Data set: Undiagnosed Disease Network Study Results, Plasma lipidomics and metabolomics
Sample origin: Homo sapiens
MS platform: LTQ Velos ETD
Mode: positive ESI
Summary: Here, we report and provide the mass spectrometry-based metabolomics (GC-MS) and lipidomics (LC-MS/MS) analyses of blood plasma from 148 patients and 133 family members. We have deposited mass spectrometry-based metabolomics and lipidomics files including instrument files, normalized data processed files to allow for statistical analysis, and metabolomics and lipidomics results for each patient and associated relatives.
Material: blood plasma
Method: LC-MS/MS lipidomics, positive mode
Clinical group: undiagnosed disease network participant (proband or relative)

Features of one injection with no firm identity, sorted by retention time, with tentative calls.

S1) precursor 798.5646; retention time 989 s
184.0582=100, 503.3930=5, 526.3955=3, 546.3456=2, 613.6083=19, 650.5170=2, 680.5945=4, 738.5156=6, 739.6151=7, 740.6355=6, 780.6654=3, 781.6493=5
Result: Best ion formula, uncertain: C44H81NO9P+. This scan alone may not settle the call.

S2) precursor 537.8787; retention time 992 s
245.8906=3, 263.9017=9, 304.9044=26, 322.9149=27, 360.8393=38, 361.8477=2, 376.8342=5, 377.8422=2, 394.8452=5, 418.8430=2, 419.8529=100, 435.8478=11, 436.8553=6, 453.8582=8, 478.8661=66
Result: Likely inorganic or metal-containing ion.

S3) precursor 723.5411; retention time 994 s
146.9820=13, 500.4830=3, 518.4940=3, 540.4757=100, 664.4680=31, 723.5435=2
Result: A weak lead: SM 34:2;O2, C39H77N2O6P, [M+Na]+.
Peaks:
146.9820 = C2H5NaO4P+
664.4680 = C36H68NNaO6P+
723.5435 = precursor

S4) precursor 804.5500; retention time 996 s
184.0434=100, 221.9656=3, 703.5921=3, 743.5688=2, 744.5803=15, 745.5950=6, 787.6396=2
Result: Best ion formula, uncertain: C46H79NO8P+. This scan alone may not settle the call.

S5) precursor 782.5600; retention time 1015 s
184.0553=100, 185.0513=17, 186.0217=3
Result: Best ion formula, uncertain: C44H79NO8P+. What was isolated is the M+2 isotope of that ion.

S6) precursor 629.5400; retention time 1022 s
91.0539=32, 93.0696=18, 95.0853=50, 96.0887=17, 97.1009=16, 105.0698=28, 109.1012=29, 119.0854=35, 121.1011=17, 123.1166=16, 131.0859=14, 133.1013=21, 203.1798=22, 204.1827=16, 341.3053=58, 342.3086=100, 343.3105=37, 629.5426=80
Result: Best ion formula, uncertain: C41H71O4+. What was isolated is the M+2 isotope of that ion.

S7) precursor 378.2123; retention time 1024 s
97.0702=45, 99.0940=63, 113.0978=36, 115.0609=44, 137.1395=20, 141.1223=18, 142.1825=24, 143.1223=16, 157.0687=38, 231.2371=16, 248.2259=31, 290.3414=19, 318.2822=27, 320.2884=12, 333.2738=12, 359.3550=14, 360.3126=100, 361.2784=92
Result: Not annotated.

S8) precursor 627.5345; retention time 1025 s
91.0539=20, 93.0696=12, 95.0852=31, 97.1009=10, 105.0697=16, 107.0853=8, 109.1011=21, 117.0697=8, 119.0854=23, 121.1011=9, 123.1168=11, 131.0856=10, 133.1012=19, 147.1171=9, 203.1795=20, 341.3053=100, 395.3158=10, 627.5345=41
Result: Best ion formula, uncertain: C41H71O4+.
Peaks:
91.0539 = C7H7+
93.0696 = C7H9+
95.0852 = C7H11+
97.1009 = C7H13+
105.0697 = C8H9+
107.0853 = C8H11+
109.1011 = C8H13+
117.0697 = C9H9+
119.0854 = C9H11+
121.1011 = C9H13+
123.1168 = C9H15+
131.0856 = C10H11+
133.1012 = C10H13+
147.1171 = C11H15+
203.1795 = C15H23+
341.3053 = C21H41O3+
395.3158 = C24H43O4+
627.5345 = precursor

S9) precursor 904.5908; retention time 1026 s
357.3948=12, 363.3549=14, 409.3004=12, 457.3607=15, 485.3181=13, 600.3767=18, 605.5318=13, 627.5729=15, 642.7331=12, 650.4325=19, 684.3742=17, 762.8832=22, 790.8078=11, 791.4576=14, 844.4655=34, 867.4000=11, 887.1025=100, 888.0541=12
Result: Best ion formula, uncertain: C47H87NO13P+.

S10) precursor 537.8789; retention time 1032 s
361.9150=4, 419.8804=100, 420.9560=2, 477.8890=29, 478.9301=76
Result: Likely inorganic or metal-containing ion. This scan alone may not settle the call.

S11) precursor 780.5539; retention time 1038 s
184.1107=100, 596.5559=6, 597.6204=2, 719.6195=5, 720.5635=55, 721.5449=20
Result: Probably PC 36:5, C44H78NO8P, as [M+H]+. This scan alone may not settle the call.
Peaks:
184.1107 = C6H19NO3P+

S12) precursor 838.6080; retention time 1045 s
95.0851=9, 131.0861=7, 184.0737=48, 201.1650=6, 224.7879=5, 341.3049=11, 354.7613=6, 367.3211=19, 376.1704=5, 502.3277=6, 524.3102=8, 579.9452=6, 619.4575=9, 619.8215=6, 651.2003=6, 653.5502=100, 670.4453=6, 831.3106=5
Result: Small ions: 131.0861 C10H11+, 95.0851 C7H11+.

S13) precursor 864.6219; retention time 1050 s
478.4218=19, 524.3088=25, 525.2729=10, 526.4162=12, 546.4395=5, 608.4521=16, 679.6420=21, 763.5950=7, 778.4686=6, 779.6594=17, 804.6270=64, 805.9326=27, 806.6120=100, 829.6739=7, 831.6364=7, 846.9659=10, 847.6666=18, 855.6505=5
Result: Best ion formula, uncertain: C46H90NO11S+. This scan alone may not settle the call.

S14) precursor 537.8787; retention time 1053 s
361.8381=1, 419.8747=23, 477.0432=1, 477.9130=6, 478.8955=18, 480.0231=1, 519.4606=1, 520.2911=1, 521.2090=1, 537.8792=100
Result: Likely inorganic or metal-containing ion.

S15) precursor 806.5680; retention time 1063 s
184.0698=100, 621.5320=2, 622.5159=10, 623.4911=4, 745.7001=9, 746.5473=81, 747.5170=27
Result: The ion is C46H81NO8P+. Likely class: Glycerophospholipids.
Peaks:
622.5159 = C34H73NO6P+
746.5473 = C44H77NO6P+
747.5170 = C43H74NO7P+•

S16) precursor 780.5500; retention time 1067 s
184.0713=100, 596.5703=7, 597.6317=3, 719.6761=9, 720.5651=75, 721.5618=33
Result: Best ion formula, uncertain: C44H79NO8P+. This scan alone may not settle the call.

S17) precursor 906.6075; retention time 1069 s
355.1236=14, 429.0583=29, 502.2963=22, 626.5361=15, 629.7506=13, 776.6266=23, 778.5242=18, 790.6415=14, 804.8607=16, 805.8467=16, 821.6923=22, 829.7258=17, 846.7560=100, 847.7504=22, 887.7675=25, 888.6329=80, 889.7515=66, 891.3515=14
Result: Best ion formula, uncertain: C47H89NO13P+. This ion alone may not settle the call. Some main peaks are unassigned, so the spectrum may be mixed.

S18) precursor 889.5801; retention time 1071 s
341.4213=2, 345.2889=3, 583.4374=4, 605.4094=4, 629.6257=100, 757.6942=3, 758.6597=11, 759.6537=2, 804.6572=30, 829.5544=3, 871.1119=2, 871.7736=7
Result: Probably PI 38:3, C47H85O13P, as [M+H]+. This scan alone may not settle the call.
Peaks:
629.6257 = C43H81O2+

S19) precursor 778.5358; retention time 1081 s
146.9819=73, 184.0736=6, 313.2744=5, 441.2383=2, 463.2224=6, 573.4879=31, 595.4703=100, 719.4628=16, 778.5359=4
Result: Best ion formula, uncertain: C42H78NNaO8P+. Likely class: Glycerophospholipids.
Peaks:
146.9819 = C2H5NaO4P+
313.2744 = C19H37O3+
463.2224 = C23H37NaO6P+
719.4628 = C39H69NaO8P+
778.5359 = precursor

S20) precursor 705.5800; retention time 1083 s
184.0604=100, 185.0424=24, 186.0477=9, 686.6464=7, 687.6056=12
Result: Best ion formula, uncertain: C40H82O7P+. This scan alone may not settle the call. Some main peaks are unassigned, so the spectrum may be mixed.

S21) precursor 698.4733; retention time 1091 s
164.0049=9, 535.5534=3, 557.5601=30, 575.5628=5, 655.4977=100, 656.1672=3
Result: Best ion formula, uncertain: C36H70NNaO8P+.

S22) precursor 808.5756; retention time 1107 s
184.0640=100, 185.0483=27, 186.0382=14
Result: Best ion formula, uncertain: C46H81NO8P+. What was isolated is the M+2 isotope of that ion.

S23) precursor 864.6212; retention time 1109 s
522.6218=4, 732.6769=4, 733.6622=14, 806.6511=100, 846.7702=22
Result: Best ion formula, uncertain: C46H88NO13+. What was isolated is the M+2 isotope of that ion.

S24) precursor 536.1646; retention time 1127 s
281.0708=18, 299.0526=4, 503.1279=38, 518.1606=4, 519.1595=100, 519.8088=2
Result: Likely siloxane background ion. This scan alone may not settle the call.

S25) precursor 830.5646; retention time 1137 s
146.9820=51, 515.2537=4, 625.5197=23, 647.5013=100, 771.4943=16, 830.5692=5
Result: Likely formula C46H82NO8P ([M+Na]+, ion C46H82NNaO8P+). Likely class: Glycerophospholipids.
Peaks:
146.9820 = C2H5NaO4P+
771.4943 = C43H73NaO8P+
830.5692 = precursor
